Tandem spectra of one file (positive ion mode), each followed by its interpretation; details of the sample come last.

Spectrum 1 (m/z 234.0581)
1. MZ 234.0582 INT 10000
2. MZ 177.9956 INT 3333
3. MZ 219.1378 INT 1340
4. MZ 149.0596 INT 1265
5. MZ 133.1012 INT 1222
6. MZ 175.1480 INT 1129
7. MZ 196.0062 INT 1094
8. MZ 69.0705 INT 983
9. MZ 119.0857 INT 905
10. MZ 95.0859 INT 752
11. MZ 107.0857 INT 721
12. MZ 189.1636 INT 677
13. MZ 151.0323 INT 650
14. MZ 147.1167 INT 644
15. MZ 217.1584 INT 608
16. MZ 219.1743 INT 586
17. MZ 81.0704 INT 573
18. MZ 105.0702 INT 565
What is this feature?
Losses from the precursor: C4H8 to 177.9956. Fragments with one fitting formula: 119.0857 C9H11+, 107.0857 C8H11+, 105.0702 C8H9+, 81.0704 C6H9+. No confident formula. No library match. tR 340 s.

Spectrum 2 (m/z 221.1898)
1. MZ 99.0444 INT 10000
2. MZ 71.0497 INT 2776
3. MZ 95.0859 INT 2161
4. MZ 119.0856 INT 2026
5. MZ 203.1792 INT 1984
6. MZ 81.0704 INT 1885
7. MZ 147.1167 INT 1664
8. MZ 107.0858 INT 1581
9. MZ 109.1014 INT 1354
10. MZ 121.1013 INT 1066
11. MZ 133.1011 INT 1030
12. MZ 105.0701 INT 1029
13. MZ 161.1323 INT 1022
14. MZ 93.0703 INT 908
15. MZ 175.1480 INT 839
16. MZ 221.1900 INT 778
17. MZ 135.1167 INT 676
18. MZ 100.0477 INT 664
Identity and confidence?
C15H25O+; most likely C15H24O as [M+H]+. No structure assigned. Confidence 1.00. tR 340 s.
Candidates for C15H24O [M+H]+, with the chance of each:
- b-Caryophyllene oxide, C=C1CCC2OC2(C)CCC2C1CC2(C)C (16%)
- C=C1CCC(C(C)C)=CC2C1CCC2(C)O (5%)
- CC(=CCCC1(C)C2CC3C(C2)C31C)CO (4%)
- 14-Hydroxyisocaryophyllene, C=C1CCC=C(CO)CCC2C1CC2(C)C (4%)
- other (71%)
Fragment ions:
- 71.0497 C4H7O+ (loss of C11H18)
- 81.0704 C6H9+ (loss of C9H16O)
- 93.0703 C7H9+ (loss of C8H16O)
- 95.0859 C7H11+ (loss of C8H14O)
- 105.0701 C8H9+ (loss of C7H16O)
- 107.0858 C8H11+ (loss of C7H14O)
- 109.1014 C8H13+ (loss of C7H12O)
- 119.0856 C9H11+ (loss of C6H14O)
- 135.1167 C10H15+ (loss of C5H10O)
- 161.1323 C12H17+ (loss of C3H8O)
- 175.1480 C13H19+ (loss of C2H6O)
- 203.1792 C15H23+ (loss of H2O)
- 221.1900 precursor

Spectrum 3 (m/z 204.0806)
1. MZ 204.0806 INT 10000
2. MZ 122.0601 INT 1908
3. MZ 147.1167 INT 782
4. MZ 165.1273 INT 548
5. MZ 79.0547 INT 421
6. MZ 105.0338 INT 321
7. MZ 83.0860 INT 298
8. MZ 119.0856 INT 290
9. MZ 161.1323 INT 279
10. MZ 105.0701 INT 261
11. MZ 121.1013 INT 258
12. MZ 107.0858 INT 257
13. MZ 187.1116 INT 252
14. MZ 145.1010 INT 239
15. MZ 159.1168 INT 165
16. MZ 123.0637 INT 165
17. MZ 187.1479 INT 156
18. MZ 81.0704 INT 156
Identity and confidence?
Fragments with one fitting formula: 107.0858 C8H11+, 83.0860 C6H11+, 81.0704 C6H9+, 79.0547 C6H7+. No confident formula. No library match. tR 341 s.

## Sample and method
Source given for the study: environmental samples
Acquired on: Q Exactive HF
Preparation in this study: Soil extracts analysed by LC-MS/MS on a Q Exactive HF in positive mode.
Method: positive mode LC-MS/MS, Q Exactive HF
Material: forest soil
Setting: forest
Study: Tuebingen Forest Soil Meta-Metabolome
Tags: Soil, Meta-Metabolome
